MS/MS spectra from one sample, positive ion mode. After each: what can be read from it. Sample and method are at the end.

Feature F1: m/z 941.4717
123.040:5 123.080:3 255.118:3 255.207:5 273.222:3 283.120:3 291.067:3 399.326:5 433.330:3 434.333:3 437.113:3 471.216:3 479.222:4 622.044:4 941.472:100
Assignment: Ion C45H74NaO19+, likely [M+Na]+ of C45H74O19; structure open. Likely class: Steroids and steroid derivatives. This ion alone may not settle the call. Estimated probability 0.82. It comes off at 5.1 min.
Peak formulas, by exact mass: m/z 941.472 C45H74NaO19+ precursor; m/z 273.222 C19H29O+; m/z 123.080 C8H11O+; m/z 123.040 C5H8NaO2+

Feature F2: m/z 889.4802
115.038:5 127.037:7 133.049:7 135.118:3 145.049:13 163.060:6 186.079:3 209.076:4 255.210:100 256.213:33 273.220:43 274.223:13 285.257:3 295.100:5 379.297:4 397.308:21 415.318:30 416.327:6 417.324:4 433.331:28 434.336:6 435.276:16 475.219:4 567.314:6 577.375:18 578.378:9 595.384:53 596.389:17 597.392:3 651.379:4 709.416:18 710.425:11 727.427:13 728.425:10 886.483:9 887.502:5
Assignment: Tentative composition C44H73O18+. Likely class: Steroids and steroid derivatives. Estimated probability 0.88. It comes off at 5.2 min.
Peak formulas, by exact mass: m/z 727.427 C38H63O13+; m/z 709.416 C38H61O12+; m/z 595.384 C33H55O9+; m/z 577.375 C33H53O8+; m/z 567.314 C30H47O10+; m/z 435.276 C25H39O6+; m/z 433.331 C27H45O4+; m/z 415.318 C27H43O3+; m/z 397.308 C27H41O2+; m/z 379.297 C27H39O+; m/z 295.100 C11H19O9+; m/z 273.220 C19H29O+; m/z 255.210 C19H27+; m/z 163.060 C6H11O5+; m/z 145.049 C6H9O4+; m/z 133.049 C5H9O4+; m/z 127.037 C6H7O3+; m/z 115.038 C5H7O3+

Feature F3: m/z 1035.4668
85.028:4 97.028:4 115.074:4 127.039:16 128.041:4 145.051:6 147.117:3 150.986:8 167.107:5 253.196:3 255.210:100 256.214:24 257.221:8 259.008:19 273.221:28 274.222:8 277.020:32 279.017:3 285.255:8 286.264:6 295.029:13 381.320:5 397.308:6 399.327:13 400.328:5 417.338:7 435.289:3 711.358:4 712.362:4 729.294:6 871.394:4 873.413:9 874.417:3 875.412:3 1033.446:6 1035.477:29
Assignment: Tentative composition C50H76NaO21+. This ion alone may not settle the call. Estimated probability 0.54. It comes off at 5.3 min.
Peak formulas, by exact mass: m/z 1035.477 C50H76NaO21+ precursor; m/z 417.338 C27H45O3+; m/z 399.327 C27H43O2+; m/z 295.029 C9H11O11+; m/z 277.020 C9H9O10+; m/z 273.221 C19H29O+; m/z 259.008 C9H7O9+; m/z 255.210 C19H27+; m/z 167.107 C10H15O2+; m/z 150.986 C3H3O7+; m/z 127.039 C6H7O3+; m/z 97.028 C5H5O2+; m/z 85.028 C4H5O2+

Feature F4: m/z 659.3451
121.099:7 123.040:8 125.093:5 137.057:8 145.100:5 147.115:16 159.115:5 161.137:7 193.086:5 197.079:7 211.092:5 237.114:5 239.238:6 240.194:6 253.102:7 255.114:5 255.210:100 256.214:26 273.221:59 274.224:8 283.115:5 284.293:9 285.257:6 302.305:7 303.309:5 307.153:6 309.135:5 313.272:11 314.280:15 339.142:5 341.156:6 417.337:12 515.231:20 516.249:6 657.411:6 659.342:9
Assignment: Ion C33H55O11S+, likely [M+H]+ of C33H54O11S; structure open. Estimated probability 0.73. It comes off at 6.9 min.
Peak formulas, by exact mass: m/z 659.342 C33H55O11S+ precursor; m/z 515.231 C25H39O9S+; m/z 313.272 C19H37O3+; m/z 285.257 C21H33+; m/z 255.210 C19H27+; m/z 255.114 C20H15+; m/z 239.238 C16H31O+; m/z 237.114 C10H21O4S+; m/z 197.079 C10H13O4+; m/z 193.086 C11H13O3+; m/z 159.115 C12H15+; m/z 147.115 C11H15+; m/z 145.100 C11H13+

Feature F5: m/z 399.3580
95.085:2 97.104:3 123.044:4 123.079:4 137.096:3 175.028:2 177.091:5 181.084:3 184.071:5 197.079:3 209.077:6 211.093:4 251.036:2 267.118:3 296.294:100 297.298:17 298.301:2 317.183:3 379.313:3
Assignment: Likely pendecamaine, CCCCCCCCCCCCCCCC(=O)NCCC[N+](C)(C)CC(=O)[O-] or a close isomer (C23H46N2O3, [M+H]+). Likely class: Carboxylic acids and derivatives. Estimated probability 0.78. It comes off at 7.0 min.
Peak formulas, by exact mass: m/z 296.294 C19H38NO+; m/z 177.091 C11H13O2+; m/z 123.079 C8H11O+
Possible structures for C23H46N2O3 [M+H]+ (probability): pendecamaine, CCCCCCCCCCCCCCCC(=O)NCCC[N+](C)(C)CC(=O)[O-]: 0.78; none of these: 0.22

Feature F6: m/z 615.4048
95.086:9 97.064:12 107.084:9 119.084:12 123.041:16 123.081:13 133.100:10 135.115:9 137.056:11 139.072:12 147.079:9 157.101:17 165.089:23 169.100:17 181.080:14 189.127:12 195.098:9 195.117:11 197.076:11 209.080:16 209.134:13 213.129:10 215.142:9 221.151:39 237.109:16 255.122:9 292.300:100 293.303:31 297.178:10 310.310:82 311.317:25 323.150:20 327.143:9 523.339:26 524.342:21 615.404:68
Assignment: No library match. No confident formula. Neutral losses: C3H9NO2 to 524.342. Small ions: 157.101 C12H13+, 95.086 C7H11+. It comes off at 7.0 min.

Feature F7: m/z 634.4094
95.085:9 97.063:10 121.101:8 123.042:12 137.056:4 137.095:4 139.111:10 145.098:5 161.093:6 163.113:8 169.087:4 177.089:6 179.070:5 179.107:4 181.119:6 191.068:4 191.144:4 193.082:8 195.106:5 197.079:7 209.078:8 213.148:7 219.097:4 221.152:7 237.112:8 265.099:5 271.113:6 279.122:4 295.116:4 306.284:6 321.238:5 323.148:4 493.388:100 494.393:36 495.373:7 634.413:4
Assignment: Tentative composition C32H61NO9P+. It comes off at 7.4 min.
Peak formulas, by exact mass: m/z 634.413 C32H61NO9P+ precursor; m/z 493.388 C30H53O5+; m/z 295.116 C15H19O6+; m/z 279.122 C15H19O5+; m/z 271.113 C20H15O+; m/z 237.112 C13H17O4+; m/z 221.152 C14H21O2+; m/z 213.148 C12H21O3+; m/z 197.079 C10H13O4+; m/z 191.144 C13H19O+; m/z 179.107 C11H15O2+; m/z 179.070 C10H11O3+; m/z 177.089 C11H13O2+; m/z 163.113 C11H15O+; m/z 139.111 C9H15O+; m/z 137.095 C9H13O+; m/z 121.101 C9H13+; m/z 97.063 C6H9O+; m/z 95.085 C7H11+

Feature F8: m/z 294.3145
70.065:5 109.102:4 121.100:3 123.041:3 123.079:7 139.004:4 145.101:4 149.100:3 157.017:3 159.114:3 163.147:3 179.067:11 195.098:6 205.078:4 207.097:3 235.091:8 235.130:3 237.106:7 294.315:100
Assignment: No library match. No confident formula. Small ions: 109.102 C8H13+, 70.065 C4H8N+. Possible markers: 70.065 (proline immonium). It comes off at 7.6 min.

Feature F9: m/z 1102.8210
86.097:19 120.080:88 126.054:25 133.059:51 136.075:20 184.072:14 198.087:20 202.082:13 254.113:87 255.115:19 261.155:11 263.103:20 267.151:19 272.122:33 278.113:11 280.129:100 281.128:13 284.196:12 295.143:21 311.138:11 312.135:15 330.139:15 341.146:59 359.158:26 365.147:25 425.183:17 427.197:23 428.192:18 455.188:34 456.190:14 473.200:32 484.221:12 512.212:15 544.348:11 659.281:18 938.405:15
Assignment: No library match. No confident formula. Small ions: 86.097 C5H12N+. It comes off at 7.8 min.

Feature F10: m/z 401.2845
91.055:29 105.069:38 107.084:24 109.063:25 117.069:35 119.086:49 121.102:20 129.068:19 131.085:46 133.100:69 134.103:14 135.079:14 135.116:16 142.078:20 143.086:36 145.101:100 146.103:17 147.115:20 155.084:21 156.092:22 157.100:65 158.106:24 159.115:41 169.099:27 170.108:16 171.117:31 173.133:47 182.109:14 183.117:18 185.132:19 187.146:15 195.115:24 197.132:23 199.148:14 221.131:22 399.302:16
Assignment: Tentative composition C21H41N2O3S+. This scan alone may not settle the call. Estimated probability 0.74. It comes off at 8.2 min.
Peak formulas, by exact mass: m/z 221.131 C9H21N2O2S+; m/z 199.148 C15H19+; m/z 197.132 C15H17+; m/z 187.146 C14H19+; m/z 185.132 C14H17+; m/z 183.117 C14H15+; m/z 173.133 C13H17+; m/z 171.117 C13H15+; m/z 169.099 C13H13+; m/z 159.115 C12H15+; m/z 157.100 C12H13+; m/z 155.084 C12H11+; m/z 147.115 C11H15+; m/z 145.101 C11H13+; m/z 143.086 C11H11+; m/z 135.116 C10H15+; m/z 135.079 C9H11O+; m/z 133.100 C10H13+; m/z 131.085 C10H11+; m/z 129.068 C10H9+; m/z 121.102 C9H13+; m/z 119.086 C9H11+; m/z 117.069 C9H9+; m/z 109.063 C7H9O+; m/z 107.084 C8H11+; m/z 105.069 C8H9+; m/z 91.055 C7H7+
Possible structures for C21H40N2O3S [M+H]+ (probability): CCCCCCCCCCCCCCCC1NC(C(=O)NCC(=O)O)CS1 (in silico): 0.12; none of these: 0.88

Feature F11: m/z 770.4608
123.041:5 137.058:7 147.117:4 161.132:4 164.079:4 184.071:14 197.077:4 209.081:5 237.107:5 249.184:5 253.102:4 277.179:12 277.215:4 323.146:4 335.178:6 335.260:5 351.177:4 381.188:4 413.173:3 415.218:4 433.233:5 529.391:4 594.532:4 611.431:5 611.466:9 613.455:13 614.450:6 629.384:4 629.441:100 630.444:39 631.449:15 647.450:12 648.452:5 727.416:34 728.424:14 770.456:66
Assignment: Tentative composition C38H70NNaO11P+. This ion alone may not settle the call. Estimated probability 0.60. It comes off at 8.3 min.
Peak formulas, by exact mass: m/z 770.456 C38H70NNaO11P+ precursor; m/z 727.416 C36H65NaO11P+ (C2H5N lost); m/z 237.107 C11H18NaO4+; m/z 209.081 C11H13O4+; m/z 161.132 C12H17+; m/z 123.041 C5H8NaO2+

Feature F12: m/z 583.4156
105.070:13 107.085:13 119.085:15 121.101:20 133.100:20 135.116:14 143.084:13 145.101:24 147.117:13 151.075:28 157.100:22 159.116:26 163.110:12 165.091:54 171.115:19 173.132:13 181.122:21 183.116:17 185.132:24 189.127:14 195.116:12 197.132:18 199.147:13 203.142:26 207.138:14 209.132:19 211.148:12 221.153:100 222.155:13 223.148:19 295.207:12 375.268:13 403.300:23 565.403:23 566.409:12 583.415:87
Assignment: Ion C40H55O3+, likely [M+H]+ of C40H54O3; structure open. Estimated probability 0.78. It comes off at 8.5 min.
Peak formulas, by exact mass: m/z 583.415 C40H55O3+ precursor; m/z 565.403 C40H53O2+ (H2O lost); m/z 403.300 C29H39O+; m/z 375.268 C27H35O+; m/z 295.207 C21H27O+; m/z 223.148 C17H19+; m/z 221.153 C14H21O2+; m/z 211.148 C16H19+; m/z 209.132 C16H17+; m/z 207.138 C13H19O2+; m/z 203.142 C14H19O+; m/z 199.147 C15H19+; m/z 197.132 C15H17+; m/z 195.116 C15H15+; m/z 189.127 C13H17O+; m/z 185.132 C14H17+; m/z 183.116 C14H15+; m/z 181.122 C11H17O2+; m/z 173.132 C13H17+; m/z 171.115 C13H15+; m/z 165.091 C10H13O2+; m/z 163.110 C11H15O+; m/z 159.116 C12H15+; m/z 157.100 C12H13+; m/z 151.075 C9H11O2+; m/z 147.117 C11H15+; m/z 145.101 C11H13+; m/z 143.084 C11H11+; m/z 135.116 C10H15+; m/z 133.100 C10H13+; m/z 121.101 C9H13+; m/z 119.085 C9H11+; m/z 107.085 C8H11+; m/z 105.070 C8H9+

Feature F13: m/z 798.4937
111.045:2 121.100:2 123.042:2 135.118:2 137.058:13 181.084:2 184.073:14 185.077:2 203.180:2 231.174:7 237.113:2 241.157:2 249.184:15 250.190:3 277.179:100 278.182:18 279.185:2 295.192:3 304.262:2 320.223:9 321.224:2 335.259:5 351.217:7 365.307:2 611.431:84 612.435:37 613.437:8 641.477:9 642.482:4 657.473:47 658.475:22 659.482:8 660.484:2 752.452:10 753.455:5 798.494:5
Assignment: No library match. No confident formula. Neutral losses: C2H6O to 752.452, C2H8NO4P to 657.473. It comes off at 8.5 min.

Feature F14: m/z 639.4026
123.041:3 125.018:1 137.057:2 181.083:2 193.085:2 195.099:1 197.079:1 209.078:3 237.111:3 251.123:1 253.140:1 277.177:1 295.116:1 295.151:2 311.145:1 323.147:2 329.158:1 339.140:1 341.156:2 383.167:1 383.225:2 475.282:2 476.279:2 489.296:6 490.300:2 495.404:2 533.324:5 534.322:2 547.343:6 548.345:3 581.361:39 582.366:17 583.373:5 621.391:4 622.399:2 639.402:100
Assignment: Ion C40H56NaO5+, likely [M+Na]+ of C40H56O5; structure open. Likely class: Prenol lipids. This ion alone may not settle the call. Estimated probability 0.72. It comes off at 8.5 min.
Peak formulas, by exact mass: m/z 639.402 C40H56NaO5+ precursor; m/z 621.391 C40H54NaO4+ (H2O lost); m/z 209.078 C9H14NaO4+; m/z 181.083 C8H14NaO3+; m/z 137.057 C6H10NaO2+; m/z 123.041 C5H8NaO2+

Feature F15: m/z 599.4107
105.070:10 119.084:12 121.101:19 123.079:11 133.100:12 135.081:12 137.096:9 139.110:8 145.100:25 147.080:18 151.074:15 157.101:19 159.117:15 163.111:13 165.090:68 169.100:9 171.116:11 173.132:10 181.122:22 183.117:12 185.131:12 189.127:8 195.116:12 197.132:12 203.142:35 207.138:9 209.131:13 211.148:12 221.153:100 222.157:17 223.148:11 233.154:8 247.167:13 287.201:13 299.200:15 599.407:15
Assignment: Tentative composition C40H55O4+. Estimated probability 0.81. It comes off at 8.5 min.
Peak formulas, by exact mass: m/z 599.407 C40H55O4+ precursor; m/z 299.200 C20H27O2+; m/z 287.201 C19H27O2+; m/z 247.167 C16H23O2+; m/z 233.154 C15H21O2+; m/z 223.148 C17H19+; m/z 221.153 C14H21O2+; m/z 211.148 C16H19+; m/z 209.131 C16H17+; m/z 207.138 C13H19O2+; m/z 203.142 C14H19O+; m/z 197.132 C15H17+; m/z 195.116 C15H15+; m/z 189.127 C13H17O+; m/z 185.131 C14H17+; m/z 183.117 C14H15+; m/z 181.122 C11H17O2+; m/z 173.132 C13H17+; m/z 171.116 C13H15+; m/z 169.100 C13H13+; m/z 165.090 C10H13O2+; m/z 163.111 C11H15O+; m/z 159.117 C12H15+; m/z 157.101 C12H13+; m/z 151.074 C9H11O2+; m/z 147.080 C10H11O+; m/z 145.100 C11H13+; m/z 139.110 C9H15O+; m/z 137.096 C9H13O+; m/z 135.081 C9H11O+; m/z 133.100 C10H13+; m/z 123.079 C8H11O+; m/z 121.101 C9H13+; m/z 119.084 C9H11+; m/z 105.070 C8H9+

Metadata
Source given for the study: food metagenome
Instrument: maXis
Material: food and beverage
Extract: ethanol
Method: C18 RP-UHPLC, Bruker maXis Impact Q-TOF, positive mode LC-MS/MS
Data set: Global Foodomics dataset 3500
Tags: food
MassIVE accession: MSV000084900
